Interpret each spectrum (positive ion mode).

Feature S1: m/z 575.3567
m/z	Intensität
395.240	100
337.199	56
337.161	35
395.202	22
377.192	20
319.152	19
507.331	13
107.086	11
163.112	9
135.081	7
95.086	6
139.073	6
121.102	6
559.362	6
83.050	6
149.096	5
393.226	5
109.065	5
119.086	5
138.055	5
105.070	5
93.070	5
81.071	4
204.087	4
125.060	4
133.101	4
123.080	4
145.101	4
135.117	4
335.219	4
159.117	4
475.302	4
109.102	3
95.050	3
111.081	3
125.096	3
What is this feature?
Small ions: 163.112 C11H15O+, 149.096 C10H13O+, 138.055 C7H8NO2+, 135.081 C9H11O+, 121.102 C9H13+, 119.086 C9H11+, 109.065 C7H9O+, 107.086 C8H11+, 105.070 C8H9+, 95.086 C7H11+. Elutes at 10.4 min.

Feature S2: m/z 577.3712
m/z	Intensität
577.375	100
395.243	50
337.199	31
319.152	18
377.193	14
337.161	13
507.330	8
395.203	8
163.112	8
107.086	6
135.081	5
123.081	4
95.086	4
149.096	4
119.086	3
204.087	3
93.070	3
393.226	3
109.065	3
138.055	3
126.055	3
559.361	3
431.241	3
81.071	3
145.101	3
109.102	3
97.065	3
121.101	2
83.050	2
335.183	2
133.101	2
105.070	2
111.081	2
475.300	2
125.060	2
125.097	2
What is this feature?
Tentative composition C33H53O8+. A better scan would help confirm this. Elutes at 10.4 min.

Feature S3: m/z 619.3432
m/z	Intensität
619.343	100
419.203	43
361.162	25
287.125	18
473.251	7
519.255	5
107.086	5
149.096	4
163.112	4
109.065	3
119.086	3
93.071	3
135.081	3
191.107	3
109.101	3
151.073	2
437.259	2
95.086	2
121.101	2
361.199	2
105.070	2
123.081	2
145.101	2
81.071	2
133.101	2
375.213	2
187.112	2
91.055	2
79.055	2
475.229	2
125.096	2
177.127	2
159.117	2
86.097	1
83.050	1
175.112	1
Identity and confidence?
Likely formula C32H52O10 ([M+Na]+, ion C32H52NaO10+). A better scan would help confirm this. Elutes at 10.5 min.
Annotated peaks: 619.343 precursor | 473.251 C25H38NaO7+ | 361.199 C19H30NaO5+ | 361.162 C18H26NaO6+ | 287.125 C15H20NaO4+ | 191.107 C12H15O2+ | 163.112 C11H15O+ | 151.073 C7H12NaO2+ | 149.096 C10H13O+ | 145.101 C11H13+ | 135.081 C9H11O+ | 133.101 C10H13+ | 123.081 C8H11O+ | 121.101 C9H13+ | 119.086 C9H11+ | 109.101 C8H13+ | 109.065 C7H9O+ | 107.086 C8H11+ | 105.070 C8H9+ | 95.086 C7H11+ | 93.071 C7H9+ | 81.071 C6H9+

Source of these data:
Species: Streptomyces scabies
Instrument: Q Exactive
Medium: YMS
Extract: methanol
Genotype: wild type
Project: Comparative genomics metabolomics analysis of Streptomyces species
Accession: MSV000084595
